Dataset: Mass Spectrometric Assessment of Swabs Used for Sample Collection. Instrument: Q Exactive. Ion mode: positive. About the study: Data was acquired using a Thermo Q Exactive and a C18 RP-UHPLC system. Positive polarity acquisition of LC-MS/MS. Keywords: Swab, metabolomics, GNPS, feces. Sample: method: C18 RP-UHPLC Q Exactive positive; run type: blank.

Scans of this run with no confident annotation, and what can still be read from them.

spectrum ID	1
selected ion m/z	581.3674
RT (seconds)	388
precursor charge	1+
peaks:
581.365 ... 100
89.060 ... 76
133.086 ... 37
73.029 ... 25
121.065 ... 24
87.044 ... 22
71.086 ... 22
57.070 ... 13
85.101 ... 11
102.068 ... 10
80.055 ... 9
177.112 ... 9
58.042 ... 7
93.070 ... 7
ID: Formula candidates: C32H53O9+ (93% of fragment height). If C32H53O9+: fragment formulas: 121.065 C8H9O+, 93.070 C7H9+, 87.044 C4H7O2+, 85.101 C6H13+, 73.029 C3H5O2+, 71.086 C5H11+, 57.070 C4H9+. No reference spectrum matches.

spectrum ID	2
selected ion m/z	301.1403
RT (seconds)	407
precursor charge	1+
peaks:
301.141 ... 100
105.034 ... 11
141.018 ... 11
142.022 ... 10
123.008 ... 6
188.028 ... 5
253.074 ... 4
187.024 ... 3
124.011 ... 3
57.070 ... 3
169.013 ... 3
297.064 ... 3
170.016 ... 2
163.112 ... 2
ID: Best ion formula, uncertain: C16H22NaO4+.

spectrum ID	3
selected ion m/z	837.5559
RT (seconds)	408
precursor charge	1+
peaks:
89.060 ... 100 <C4H9O2+>
133.086 ... 54 <C6H13O3+>
87.044 ... 39 <C4H7O2+>
71.086 ... 31 <C5H11+>
95.049 ... 18 <C6H7O+>
85.101 ... 18 <C6H13+>
291.232 ... 16 <C19H31O2+>
91.054 ... 13 <C7H7+>
57.070 ... 13 <C4H9+>
121.065 ... 12 <C8H9O+>
177.112 ... 11 <C8H17O4+>
147.080 ... 10 <C10H11O+>
117.070 ... 10 <C9H9+>
247.206 ... 8 <C17H27O+>
ID: Best ion formula, uncertain: C43H81O15+. Another ion of the same compound would help confirm this. Confidence 0.89.

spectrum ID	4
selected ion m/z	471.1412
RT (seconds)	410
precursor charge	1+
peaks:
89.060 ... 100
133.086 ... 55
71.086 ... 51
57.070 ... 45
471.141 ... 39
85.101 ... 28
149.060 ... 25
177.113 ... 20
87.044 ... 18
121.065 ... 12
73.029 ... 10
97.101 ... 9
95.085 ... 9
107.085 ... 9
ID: Low-mass fragments fit 133.086 C6H13O3+, 121.065 C8H9O+, 107.085 C8H11+, 97.101 C7H13+, 95.085 C7H11+, 89.060 C4H9O2+, 87.044 C4H7O2+, 85.101 C6H13+, 73.029 C3H5O2+, 71.086 C5H11+, 57.070 C4H9+. Formula candidates: C26H24NaO7+ (94% of fragment height); C28H23O7+ (94% of fragment height). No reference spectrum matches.

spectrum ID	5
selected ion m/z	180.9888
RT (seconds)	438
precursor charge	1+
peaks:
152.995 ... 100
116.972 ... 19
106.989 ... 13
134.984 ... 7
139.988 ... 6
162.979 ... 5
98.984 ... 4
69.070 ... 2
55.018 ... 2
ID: Precursor loses CO to 152.995, CH2O2 + H2O to 116.972, C2H2O3 to 106.989. Formula candidates: C4H6O6P+ (57% of fragment height); C5H6ClO5+ (63% of fragment height). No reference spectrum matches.

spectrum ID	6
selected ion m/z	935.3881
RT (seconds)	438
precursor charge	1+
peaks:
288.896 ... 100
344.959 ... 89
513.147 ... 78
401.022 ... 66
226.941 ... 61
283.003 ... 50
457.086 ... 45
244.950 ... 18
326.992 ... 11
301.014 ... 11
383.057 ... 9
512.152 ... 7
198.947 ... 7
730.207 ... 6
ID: Formula: undetermined. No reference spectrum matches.

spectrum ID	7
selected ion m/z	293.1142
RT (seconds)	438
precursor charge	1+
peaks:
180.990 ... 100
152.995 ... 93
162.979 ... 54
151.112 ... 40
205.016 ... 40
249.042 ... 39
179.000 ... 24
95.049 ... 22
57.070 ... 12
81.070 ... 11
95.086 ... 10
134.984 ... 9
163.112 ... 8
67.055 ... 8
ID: Low-mass fragments fit 163.112 C11H15O+, 151.112 C10H15O+, 95.086 C7H11+, 95.049 C6H7O+, 81.070 C6H9+, 67.055 C5H7+, 57.070 C4H9+. Formula candidates: C12H22O6P+ (69% of fragment height). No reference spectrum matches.

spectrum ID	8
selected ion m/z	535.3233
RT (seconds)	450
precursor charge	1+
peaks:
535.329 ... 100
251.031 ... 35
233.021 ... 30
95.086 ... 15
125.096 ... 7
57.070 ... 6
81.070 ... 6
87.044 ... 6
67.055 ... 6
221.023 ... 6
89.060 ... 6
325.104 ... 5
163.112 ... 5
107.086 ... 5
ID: Low-mass fragments fit 163.112 C11H15O+, 125.096 C8H13O+, 107.086 C8H11+, 95.086 C7H11+, 89.060 C4H9O2+, 87.044 C4H7O2+, 81.070 C6H9+, 67.055 C5H7+, 57.070 C4H9+. Formula candidates: C28H48NaO8+ (92% of fragment height). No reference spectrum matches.

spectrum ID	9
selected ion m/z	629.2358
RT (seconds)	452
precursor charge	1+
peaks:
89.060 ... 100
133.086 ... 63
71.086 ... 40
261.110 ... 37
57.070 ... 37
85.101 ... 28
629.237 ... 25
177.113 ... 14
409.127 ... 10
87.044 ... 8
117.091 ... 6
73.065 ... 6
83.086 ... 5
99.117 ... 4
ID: Low-mass fragments fit 133.086 C6H13O3+, 117.091 C6H13O2+, 89.060 C4H9O2+, 87.044 C4H7O2+, 85.101 C6H13+, 73.065 C4H9O+, 71.086 C5H11+, 57.070 C4H9+. Formula candidates: C34H38NaO10+ (92% of fragment height). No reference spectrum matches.

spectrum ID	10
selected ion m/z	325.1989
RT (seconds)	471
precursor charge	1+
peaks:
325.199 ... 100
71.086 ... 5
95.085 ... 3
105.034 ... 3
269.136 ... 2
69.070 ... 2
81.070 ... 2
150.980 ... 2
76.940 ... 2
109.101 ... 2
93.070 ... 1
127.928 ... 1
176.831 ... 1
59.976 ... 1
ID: Precursor loses C4H8 to 269.136. Low-mass fragments fit 109.101 C8H13+, 95.085 C7H11+, 93.070 C7H9+, 81.070 C6H9+, 71.086 C5H11+, 69.070 C5H9+. Formula: undetermined. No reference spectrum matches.

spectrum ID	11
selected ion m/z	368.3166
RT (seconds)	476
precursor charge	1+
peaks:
368.316 ... 100 <precursor>
326.306 ... 94 <C20H40NO2+>
308.295 ... 44 <C20H38NO+>
60.045 ... 36 <C2H6NO+>
95.086 ... 29 <C7H11+>
69.070 ... 29 <C5H9+>
97.101 ... 28 <C7H13+>
81.070 ... 25 <C6H9+>
83.086 ... 25 <C6H11+>
57.070 ... 16 <C4H9+>
109.101 ... 16 <C8H13+>
95.049 ... 15 <C6H7O+>
142.160 ... 14 <C9H20N+>
121.101 ... 14 <C9H13+>
ID: Best ion formula, uncertain: C22H42NO3+. Confidence 0.81.

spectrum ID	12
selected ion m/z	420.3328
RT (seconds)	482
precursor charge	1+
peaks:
171.138 ... 100 <C10H19O2+>
57.070 ... 45 <C4H9+>
89.060 ... 40
71.086 ... 28 <C5H11+>
95.086 ... 23 <C7H11+>
291.268 ... 20 <C20H35O+>
81.070 ... 19 <C6H9+>
133.086 ... 18
109.101 ... 17 <C8H13+>
143.070 ... 17 <C7H11O3+>
85.101 ... 16 <C6H13+>
93.070 ... 15 <C7H9+>
69.070 ... 14 <C5H9+>
107.086 ... 14 <C8H11+>
ID: Best ion formula, uncertain: C22H46NO6+. Another ion of the same compound would help confirm this. Confidence 0.56.

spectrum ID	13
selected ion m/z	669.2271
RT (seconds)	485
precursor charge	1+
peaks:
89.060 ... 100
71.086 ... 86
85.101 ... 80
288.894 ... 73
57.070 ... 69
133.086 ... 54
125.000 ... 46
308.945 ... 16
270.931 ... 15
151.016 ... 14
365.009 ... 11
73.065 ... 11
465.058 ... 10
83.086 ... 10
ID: Low-mass fragments fit 133.086 C6H13O3+, 89.060 C4H9O2+, 85.101 C6H13+, 83.086 C6H11+, 73.065 C4H9O+, 71.086 C5H11+, 57.070 C4H9+. Formula: undetermined. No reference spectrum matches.

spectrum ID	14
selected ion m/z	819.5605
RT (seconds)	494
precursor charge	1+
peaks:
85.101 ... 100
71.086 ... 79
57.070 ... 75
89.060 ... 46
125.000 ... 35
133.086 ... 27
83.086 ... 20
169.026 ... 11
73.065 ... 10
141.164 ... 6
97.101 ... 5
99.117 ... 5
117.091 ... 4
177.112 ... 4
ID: Low-mass fragments fit 141.164 C10H21+, 133.086 C6H13O3+, 97.101 C7H13+, 89.060 C4H9O2+, 85.101 C6H13+, 83.086 C6H11+, 73.065 C4H9O+, 71.086 C5H11+, 57.070 C4H9+. Formula: undetermined. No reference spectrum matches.

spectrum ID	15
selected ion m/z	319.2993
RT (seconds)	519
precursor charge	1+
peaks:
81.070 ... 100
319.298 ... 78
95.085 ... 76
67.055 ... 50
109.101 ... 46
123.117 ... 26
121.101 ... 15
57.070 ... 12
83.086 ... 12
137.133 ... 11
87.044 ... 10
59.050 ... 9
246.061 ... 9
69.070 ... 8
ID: Formula candidates: C22H39O+ (80% of fragment height). If C22H39O+: peaks explained: 137.133 C10H17+, 123.117 C9H15+, 121.101 C9H13+, 109.101 C8H13+, 95.085 C7H11+, 83.086 C6H11+, 81.070 C6H9+, 69.070 C5H9+, 67.055 C5H7+, 59.050 C3H7O+, 57.070 C4H9+. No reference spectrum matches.
